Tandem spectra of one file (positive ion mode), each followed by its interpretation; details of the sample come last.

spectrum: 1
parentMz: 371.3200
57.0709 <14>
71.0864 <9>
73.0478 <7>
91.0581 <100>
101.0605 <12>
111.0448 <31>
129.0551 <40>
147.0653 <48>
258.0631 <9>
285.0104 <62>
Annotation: Small ions: 129.0551 C6H9O3+, 111.0448 C6H7O2+, 101.0605 C5H9O2+. No formula scored well. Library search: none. Eluted at 812 s.

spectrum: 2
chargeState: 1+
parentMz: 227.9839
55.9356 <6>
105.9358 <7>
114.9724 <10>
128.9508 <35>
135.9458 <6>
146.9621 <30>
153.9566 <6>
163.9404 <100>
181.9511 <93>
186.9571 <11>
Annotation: Reads as inorganic or metal-containing ion. Eluted at 822 s.

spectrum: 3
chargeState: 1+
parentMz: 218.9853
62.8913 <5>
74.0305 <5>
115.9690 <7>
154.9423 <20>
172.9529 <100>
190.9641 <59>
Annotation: Reads as inorganic or metal-containing ion. Eluted at 822 s.

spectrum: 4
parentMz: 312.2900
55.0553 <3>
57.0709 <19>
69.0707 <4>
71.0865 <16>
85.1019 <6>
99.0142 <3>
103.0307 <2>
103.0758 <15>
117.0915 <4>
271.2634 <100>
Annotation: Ion formula probably C19H38NO2+. Eluted at 833 s.

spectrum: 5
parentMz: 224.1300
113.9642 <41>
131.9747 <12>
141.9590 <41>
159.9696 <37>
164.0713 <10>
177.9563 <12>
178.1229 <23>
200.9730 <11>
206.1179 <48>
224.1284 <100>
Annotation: Ion formula probably C12H18NO3+. Eluted at 834 s.

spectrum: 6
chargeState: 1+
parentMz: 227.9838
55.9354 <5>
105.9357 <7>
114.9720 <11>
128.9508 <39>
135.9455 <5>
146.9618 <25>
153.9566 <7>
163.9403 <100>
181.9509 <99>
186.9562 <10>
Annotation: Reads as inorganic or metal-containing ion. Eluted at 860 s.

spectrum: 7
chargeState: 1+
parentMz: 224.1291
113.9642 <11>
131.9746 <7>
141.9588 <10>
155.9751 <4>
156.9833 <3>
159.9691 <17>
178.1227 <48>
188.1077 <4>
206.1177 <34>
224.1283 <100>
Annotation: Precursor loses H2O to 206.1177, CH2O2 to 178.1227. Ion formula probably C12H18NO3+. A better scan would help confirm this. Eluted at 869 s.

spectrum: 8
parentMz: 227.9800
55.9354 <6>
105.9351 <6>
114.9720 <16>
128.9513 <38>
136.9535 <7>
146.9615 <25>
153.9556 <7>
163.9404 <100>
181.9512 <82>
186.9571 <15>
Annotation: Reads as inorganic or metal-containing ion. Eluted at 892 s.

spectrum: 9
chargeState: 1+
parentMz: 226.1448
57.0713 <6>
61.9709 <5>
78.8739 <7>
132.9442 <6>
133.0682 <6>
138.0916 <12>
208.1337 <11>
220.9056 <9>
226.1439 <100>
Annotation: Precursor loses H2O to 208.1337. Composition C12H20NO3+; not identified further. Eluted at 895 s.

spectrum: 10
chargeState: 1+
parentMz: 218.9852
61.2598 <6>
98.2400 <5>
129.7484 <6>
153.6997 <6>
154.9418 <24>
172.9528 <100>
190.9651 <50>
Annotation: Reads as inorganic or metal-containing ion. Eluted at 900 s.

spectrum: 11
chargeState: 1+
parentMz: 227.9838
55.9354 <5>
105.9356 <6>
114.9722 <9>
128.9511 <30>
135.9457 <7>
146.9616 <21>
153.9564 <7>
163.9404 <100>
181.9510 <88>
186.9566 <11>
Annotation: Reads as inorganic or metal-containing ion. Eluted at 903 s.

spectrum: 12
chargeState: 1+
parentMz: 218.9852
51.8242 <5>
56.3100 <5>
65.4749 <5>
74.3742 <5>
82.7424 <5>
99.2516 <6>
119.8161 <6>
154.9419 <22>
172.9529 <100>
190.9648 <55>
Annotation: Reads as inorganic or metal-containing ion. Eluted at 925 s.

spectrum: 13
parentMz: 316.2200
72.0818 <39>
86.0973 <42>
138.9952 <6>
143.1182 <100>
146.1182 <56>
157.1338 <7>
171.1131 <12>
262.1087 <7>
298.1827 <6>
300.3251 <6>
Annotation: Small ions: 146.1182 C7H16NO2+, 86.0973 C5H12N+. No formula scored well. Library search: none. Eluted at 943 s.

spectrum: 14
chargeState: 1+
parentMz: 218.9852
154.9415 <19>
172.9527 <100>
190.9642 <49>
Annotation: Reads as inorganic or metal-containing ion. Eluted at 966 s.

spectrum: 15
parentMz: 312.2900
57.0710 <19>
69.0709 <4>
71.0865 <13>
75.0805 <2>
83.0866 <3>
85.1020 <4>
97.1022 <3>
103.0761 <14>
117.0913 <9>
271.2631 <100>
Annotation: Ion formula probably C19H38NO2+. Eluted at 977 s.

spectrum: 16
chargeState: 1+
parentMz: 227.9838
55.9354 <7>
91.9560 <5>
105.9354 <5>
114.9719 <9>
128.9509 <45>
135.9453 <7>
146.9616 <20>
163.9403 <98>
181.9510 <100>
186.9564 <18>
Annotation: Reads as inorganic or metal-containing ion. Eluted at 983 s.

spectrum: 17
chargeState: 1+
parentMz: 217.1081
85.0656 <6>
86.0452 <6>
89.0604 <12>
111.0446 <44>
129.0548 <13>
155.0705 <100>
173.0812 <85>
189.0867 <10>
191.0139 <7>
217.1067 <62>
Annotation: Small ions: 111.0446 C6H7O2+, 89.0604 C4H9O2+, 85.0656 C5H9O+. No formula scored well. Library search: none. Eluted at 990 s.

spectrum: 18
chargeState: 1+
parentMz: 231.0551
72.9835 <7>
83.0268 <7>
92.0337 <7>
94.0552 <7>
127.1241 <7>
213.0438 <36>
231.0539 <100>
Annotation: Precursor loses H2O to 213.0438. No formula scored well. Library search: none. Eluted at 1007 s.

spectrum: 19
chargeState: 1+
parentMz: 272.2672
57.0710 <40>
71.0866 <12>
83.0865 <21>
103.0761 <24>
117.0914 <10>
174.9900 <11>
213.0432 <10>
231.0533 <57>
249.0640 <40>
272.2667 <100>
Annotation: No formula scored well. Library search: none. Eluted at 1009 s.

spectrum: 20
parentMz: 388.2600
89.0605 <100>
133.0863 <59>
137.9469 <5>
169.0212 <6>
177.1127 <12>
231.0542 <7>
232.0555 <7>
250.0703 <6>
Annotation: Small ions: 133.0863 C6H13O3+, 89.0605 C4H9O2+. Candidate ion formulas, none certain: C18H40NNaO4P+ (70% of fragment height). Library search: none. Eluted at 1010 s.

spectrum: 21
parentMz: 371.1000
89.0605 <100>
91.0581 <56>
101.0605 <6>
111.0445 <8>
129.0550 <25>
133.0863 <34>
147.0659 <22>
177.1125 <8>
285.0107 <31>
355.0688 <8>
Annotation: Small ions: 133.0863 C6H13O3+, 129.0550 C6H9O3+, 89.0605 C4H9O2+. No formula scored well. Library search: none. Eluted at 1015 s.

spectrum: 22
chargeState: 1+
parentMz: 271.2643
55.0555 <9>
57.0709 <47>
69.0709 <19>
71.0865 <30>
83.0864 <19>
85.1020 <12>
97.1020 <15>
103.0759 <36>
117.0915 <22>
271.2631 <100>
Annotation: Small ions: 117.0915 C6H13O2+, 103.0759 C5H11O2+, 71.0865 C5H11+. No formula scored well. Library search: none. Eluted at 1015 s.

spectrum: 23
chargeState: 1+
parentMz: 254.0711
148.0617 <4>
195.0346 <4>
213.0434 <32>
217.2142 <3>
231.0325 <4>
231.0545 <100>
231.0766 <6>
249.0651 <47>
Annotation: Reads as metal adduct ion. Eluted at 1016 s.

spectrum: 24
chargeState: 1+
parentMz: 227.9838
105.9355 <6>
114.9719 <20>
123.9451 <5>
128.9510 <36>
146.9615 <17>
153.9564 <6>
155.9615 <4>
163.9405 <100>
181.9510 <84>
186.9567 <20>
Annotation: Reads as inorganic or metal-containing ion. Eluted at 1021 s.

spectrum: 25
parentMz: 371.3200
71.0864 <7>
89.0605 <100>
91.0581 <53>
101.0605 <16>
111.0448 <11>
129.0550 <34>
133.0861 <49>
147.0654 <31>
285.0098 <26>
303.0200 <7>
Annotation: Small ions: 129.0550 C6H9O3+, 101.0605 C5H9O2+, 89.0605 C4H9O2+. No formula scored well. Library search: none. Eluted at 1027 s.

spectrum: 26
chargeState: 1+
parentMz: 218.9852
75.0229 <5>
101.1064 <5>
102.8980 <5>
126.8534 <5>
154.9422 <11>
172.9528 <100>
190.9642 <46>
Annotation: Reads as inorganic or metal-containing ion. Eluted at 1030 s.

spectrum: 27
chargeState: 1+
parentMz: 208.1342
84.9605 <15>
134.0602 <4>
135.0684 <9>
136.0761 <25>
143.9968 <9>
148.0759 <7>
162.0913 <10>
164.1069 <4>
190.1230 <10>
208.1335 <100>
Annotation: Precursor loses H2O to 190.1230, C2H6O to 162.0913. Composition C12H18NO2+; not identified further. A better scan would help confirm this. Eluted at 1039 s.

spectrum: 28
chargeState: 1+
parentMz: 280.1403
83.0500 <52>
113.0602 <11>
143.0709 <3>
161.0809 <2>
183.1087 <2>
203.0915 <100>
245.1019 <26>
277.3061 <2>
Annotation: Small ions: 113.0602 C6H9O2+, 83.0500 C5H7O+. No formula scored well. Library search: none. Eluted at 1061 s.

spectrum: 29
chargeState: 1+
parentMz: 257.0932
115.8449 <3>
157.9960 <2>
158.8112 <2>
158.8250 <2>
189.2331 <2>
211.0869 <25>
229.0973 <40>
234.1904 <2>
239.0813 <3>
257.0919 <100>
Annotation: Precursor loses CO to 229.0973, CH2O2 to 211.0869. No formula scored well. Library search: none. Eluted at 1063 s.

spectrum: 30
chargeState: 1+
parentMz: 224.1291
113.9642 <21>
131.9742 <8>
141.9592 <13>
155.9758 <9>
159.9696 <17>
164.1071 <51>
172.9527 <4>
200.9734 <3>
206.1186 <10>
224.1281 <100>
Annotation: Precursor loses H2O to 206.1186, C2H4O2 to 164.1071. Composition C12H18NO3+; not identified further. A better scan would help confirm this. Eluted at 1081 s.

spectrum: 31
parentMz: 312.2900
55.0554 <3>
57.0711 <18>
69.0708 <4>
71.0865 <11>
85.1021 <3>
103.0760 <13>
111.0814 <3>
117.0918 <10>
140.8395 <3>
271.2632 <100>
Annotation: Ion formula probably C19H38NO2+. Another ion of the same compound would help confirm this. Eluted at 1089 s.

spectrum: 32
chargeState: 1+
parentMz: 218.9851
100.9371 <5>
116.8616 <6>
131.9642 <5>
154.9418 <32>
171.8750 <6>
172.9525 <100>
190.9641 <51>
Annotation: Reads as inorganic or metal-containing ion. Eluted at 1098 s.

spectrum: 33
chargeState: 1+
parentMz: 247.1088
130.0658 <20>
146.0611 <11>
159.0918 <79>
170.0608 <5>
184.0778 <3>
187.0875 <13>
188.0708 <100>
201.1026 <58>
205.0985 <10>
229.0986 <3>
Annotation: Precursor loses C2H2O to 205.0985, CH2O2 to 201.1026, C2H4O2 to 187.0875. [M+H]+ of C13H14N2O3, probably N-Acetyltryptophan, CC(=O)NC(Cc1c[nH]c2ccccc12)C(=O)O. Likely class: Carboxylic acids and derivatives. Eluted at 1129 s.
Chance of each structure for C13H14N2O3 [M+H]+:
N-Acetyltryptophan, CC(=O)NC(Cc1c[nH]c2ccccc12)C(=O)O 89%
something else 11%

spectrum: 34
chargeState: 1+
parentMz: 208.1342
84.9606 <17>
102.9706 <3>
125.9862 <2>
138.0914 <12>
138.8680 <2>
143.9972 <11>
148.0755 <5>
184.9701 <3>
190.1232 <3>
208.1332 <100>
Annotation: Precursor loses H2O to 190.1232. Composition C12H18NO2+; not identified further. Eluted at 1129 s.

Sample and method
Species: Streptomyces coelicolor
Acquired on: Diones UltiMate 3000
Preparation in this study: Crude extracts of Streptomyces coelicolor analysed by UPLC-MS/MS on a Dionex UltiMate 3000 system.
Title: Streptomyces data August 2019
Tags: Streptomyces
